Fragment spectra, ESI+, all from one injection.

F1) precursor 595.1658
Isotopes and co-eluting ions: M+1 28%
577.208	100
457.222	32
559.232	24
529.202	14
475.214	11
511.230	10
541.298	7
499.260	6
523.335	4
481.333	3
Ion formula probably C27H31O15+. A better scan would help confirm this. Much of the strong signal is not assigned to this ion. Elutes at 36.5 min. Collision energy 35.

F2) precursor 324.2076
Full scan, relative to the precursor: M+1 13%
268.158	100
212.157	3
Candidate ion formulas, none certain: C20H26N3O+ (71% of fragment height). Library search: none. Elutes at 36.8 min. Collision energy 35.

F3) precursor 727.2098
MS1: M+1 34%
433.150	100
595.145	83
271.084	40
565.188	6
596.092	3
Candidate ion formulas, none certain: C31H40N2O16P+ (100% of fragment height). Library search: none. Elutes at 37.5 min. Collision energy 35.

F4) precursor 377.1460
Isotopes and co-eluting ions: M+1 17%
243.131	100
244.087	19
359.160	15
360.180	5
Candidate ion formulas, none certain: C20H20F3N2O2+ (67% of fragment height). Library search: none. Elutes at 38.0 min. Collision energy 35.

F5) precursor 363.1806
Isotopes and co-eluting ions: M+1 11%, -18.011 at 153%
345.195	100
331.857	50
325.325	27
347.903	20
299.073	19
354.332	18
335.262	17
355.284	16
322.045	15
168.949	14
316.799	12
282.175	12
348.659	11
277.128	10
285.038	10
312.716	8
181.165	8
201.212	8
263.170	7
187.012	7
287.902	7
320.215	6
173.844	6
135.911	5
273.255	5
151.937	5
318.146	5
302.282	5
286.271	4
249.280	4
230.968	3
Ion formula probably C20H27O6+. A better scan would help confirm this. Much of the strong signal is not assigned to this ion. Elutes at 41.2 min. Collision energy 35.

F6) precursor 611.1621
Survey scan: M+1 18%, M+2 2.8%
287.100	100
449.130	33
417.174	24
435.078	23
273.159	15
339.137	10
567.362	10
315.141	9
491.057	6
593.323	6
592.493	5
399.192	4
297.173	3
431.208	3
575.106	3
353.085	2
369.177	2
Ion formula probably C27H31O16+. A better scan would help confirm this. Elutes at 41.3 min. Collision energy 35.

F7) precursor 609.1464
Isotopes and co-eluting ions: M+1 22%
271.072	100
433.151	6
Ion formula probably C27H29O16+. A better scan would help confirm this. Much of the strong signal is not assigned to this ion. Elutes at 42.2 min. Collision energy 35.

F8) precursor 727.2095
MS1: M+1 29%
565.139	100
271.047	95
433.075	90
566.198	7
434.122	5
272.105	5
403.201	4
Candidate ion formulas, none certain: C36H36N2NaO13+ (97% of fragment height). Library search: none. Elutes at 42.2 min. Collision energy 35.

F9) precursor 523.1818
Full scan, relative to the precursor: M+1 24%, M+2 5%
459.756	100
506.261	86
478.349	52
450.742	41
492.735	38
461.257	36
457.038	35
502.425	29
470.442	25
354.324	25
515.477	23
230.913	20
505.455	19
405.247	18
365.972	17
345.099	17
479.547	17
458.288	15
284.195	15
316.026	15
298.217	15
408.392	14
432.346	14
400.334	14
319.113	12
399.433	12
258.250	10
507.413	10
Ion formula probably C25H31O12+. A better scan would help confirm this. Much of the strong signal is not assigned to this ion. Elutes at 42.4 min. Collision energy 35.

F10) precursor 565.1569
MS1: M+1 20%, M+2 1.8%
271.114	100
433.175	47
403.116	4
Composition C26H29O14+; not identified further. A better scan would help confirm this. Elutes at 42.4 min. Collision energy 35.

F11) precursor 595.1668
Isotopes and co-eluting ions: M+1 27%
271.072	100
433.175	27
Composition C27H31O15+; not identified further. A better scan would help confirm this. Much of the strong signal is not assigned to this ion. Elutes at 43.0 min. Collision energy 35.

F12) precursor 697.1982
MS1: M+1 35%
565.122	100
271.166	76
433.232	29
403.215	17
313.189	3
Ion formula probably C31H37O18+. A better scan would help confirm this. Elutes at 43.1 min. Collision energy 35.

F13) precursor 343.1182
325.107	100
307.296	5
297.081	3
Ion formula probably C19H19O6+. Elutes at 43.7 min. Collision energy 35.
Fragment ions: 325.107: C19H17O5+

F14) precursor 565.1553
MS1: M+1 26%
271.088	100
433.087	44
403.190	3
Ion formula probably C26H29O14+. A better scan would help confirm this. Much of the strong signal is not assigned to this ion. Elutes at 45.2 min. Collision energy 35.

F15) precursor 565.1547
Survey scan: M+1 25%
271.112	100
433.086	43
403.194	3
Ion formula probably C26H29O14+. A better scan would help confirm this. Elutes at 45.2 min. Collision energy 35.
Fragment ions: 271.112: C20H15O+

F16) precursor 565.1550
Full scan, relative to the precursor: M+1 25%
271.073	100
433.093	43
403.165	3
Ion formula probably C26H29O14+. A better scan would help confirm this. Elutes at 45.2 min. Collision energy 35.

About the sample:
Listed for the study as a whole: Petroselinum crispum, blank sample
MS platform: LTQ-FT (Thermo Fisher Scientific)
Sample metadata: tissue: root; treatment: cultivation shelf grown, 34S labeled; organism: Petroselinum crispum
Dataset: LC-MS analysis of parsley
